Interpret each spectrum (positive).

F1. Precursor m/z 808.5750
strong (>30%): 184.0743 [C5H15NO4P+]
medium (5-30%): 125.0006 [C2H6O4P+] 808.5723 [C42H83NO11P+ (precursor)]
weak (<5%): 86.0985 146.9834 166.0669 791.5676
What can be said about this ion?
Tentatively CCCCCCCCCCCCCCCC(=O)OCC(COP(=O)([O-])OCC[N+](C)(C)C)OC(=O)CCCCCCCC1OOC(CCCCCCCC)O1 or a related isomer (C42H82NO11P, [M+H]+). Confidence 0.52. Observed at 9.7 min.

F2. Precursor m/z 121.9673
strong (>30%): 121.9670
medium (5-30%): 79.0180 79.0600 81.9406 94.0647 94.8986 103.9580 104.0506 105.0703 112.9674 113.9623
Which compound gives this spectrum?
Reads as inorganic or metal-containing ion. This scan alone may not settle the call. Confidence 0.71. Observed at 9.7 min.

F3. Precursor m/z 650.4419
strong (>30%): 184.0758 [C5H15NO4P+]
medium (5-30%): 137.1310 142.9423 205.0448 353.2344 [C20H33O5+] 441.1538 454.7964 648.4196
weak (<5%): 134.9990 158.9964 209.0855 239.1217 242.0227 [C9H9NO5P+] 265.1140 271.7927 275.2346 307.1095 318.9783 335.1356 337.2061 340.0342 340.0715 344.1793 349.2071 367.6685 374.8614 387.7577 402.0455 444.9516 475.2589 492.7750 493.3897 499.2188 525.6899 590.0048 607.2110
Best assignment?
A weak lead: PC 25:1;O, C33H64NO9P, [M+H]+. Confidence 0.58. Observed at 9.7 min.

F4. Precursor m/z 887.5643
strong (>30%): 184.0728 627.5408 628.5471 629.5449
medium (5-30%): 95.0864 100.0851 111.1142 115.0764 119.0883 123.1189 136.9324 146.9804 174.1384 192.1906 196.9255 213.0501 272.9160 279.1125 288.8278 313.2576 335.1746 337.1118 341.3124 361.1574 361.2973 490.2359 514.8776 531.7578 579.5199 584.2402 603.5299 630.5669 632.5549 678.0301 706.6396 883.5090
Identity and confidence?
No formula scored well. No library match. Observed at 9.7 min.

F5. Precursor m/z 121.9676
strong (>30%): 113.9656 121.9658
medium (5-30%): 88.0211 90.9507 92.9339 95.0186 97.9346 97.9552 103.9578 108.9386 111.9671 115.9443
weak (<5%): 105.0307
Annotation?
Reads as inorganic or metal-containing ion. This scan alone may not settle the call. Confidence 0.77. Observed at 9.7 min.

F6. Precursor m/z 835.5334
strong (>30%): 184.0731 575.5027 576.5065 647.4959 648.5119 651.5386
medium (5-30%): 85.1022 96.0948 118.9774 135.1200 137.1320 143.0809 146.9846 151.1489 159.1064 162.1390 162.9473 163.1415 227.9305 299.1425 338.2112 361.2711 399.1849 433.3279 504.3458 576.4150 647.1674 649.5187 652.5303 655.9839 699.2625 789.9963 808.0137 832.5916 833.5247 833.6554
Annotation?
No formula scored well. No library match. Observed at 9.8 min.

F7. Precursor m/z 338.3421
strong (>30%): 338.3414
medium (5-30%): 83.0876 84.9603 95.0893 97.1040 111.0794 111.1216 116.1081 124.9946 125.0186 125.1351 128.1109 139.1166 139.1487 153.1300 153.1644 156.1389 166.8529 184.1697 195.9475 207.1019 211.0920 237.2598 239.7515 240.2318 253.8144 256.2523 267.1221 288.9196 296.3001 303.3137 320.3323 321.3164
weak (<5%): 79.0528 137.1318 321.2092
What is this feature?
No formula scored well. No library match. Observed at 9.8 min.

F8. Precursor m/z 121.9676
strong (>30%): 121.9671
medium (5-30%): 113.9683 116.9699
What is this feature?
Reads as inorganic or metal-containing ion. This scan alone may not settle the call. Confidence 0.74. Observed at 9.8 min.

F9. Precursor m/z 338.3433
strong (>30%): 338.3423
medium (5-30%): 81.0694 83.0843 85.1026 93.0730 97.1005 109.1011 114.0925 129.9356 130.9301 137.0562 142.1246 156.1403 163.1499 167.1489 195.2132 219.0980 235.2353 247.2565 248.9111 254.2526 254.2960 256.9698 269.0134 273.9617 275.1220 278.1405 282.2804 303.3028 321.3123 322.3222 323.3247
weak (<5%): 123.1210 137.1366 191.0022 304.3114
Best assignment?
The ion is C22H44NO+. This scan alone may not settle the call. Observed at 9.8 min.

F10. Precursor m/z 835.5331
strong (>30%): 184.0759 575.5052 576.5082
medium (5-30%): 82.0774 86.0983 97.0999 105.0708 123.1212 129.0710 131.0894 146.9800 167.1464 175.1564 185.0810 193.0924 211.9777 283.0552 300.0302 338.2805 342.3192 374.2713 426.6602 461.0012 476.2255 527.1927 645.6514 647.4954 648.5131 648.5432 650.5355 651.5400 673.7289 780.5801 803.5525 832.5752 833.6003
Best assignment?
No formula scored well. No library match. Observed at 9.8 min.

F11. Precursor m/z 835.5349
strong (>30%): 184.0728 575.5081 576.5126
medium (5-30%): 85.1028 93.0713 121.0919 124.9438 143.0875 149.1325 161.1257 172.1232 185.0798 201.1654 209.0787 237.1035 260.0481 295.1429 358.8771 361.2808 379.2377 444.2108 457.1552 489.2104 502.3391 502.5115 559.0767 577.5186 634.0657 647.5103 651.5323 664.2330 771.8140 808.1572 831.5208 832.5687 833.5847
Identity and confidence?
No formula scored well. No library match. Observed at 9.8 min.

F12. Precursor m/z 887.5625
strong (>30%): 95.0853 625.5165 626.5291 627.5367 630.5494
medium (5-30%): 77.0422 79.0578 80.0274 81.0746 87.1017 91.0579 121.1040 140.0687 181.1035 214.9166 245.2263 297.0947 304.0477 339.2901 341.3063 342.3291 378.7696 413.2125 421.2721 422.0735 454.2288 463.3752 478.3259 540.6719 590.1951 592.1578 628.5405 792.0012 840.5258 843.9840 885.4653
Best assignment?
A weak lead: PI 38:4, C47H83O13P, [M+H]+. Observed at 9.8 min.

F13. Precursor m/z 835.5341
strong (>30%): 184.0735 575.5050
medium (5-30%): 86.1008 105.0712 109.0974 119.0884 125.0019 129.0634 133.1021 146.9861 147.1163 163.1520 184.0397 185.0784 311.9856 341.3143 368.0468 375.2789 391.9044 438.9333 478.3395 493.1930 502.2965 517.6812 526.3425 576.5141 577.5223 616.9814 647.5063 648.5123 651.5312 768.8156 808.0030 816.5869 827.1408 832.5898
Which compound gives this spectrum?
No formula scored well. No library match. Observed at 9.9 min.

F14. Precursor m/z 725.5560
strong (>30%): 184.0764 [C12H10NO+]
medium (5-30%): 86.0977 [C5H12N+] 123.0422 125.0019 [C2H6O4P+] 146.9808 181.0797 185.0802 197.0820 240.9887 264.2646 311.1690 315.1617 318.1960 329.1515 329.9580 346.0982 363.1529 370.7420 386.0807 400.7871 471.1757 512.3058 516.7574 542.5029 543.4927 605.0133 666.4578 666.5012 722.3569 723.0764
weak (<5%): 115.0796 253.1027 [C20H13+] 298.9766 335.2586 360.1774 433.7672
Which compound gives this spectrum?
A weak lead: SM 36:4;O2, C41H77N2O6P, [M+H]+. This scan alone may not settle the call. Confidence 0.69. Observed at 9.9 min.

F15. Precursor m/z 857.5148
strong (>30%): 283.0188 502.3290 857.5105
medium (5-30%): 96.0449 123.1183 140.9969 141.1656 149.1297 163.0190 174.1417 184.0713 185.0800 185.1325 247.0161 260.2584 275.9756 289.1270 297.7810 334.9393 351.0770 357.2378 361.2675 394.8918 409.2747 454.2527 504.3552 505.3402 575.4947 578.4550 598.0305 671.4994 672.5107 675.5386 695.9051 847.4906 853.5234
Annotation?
No formula scored well. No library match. Observed at 9.9 min.

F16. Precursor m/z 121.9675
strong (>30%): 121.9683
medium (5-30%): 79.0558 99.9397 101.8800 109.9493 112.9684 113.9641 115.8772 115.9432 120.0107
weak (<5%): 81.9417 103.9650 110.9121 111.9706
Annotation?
Reads as inorganic or metal-containing ion. Confidence 0.65. Observed at 9.9 min.

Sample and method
Mass spectrometer: maXis 4G
Study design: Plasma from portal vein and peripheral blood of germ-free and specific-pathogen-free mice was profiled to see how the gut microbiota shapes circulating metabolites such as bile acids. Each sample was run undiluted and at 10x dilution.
Run type: blank
Dataset: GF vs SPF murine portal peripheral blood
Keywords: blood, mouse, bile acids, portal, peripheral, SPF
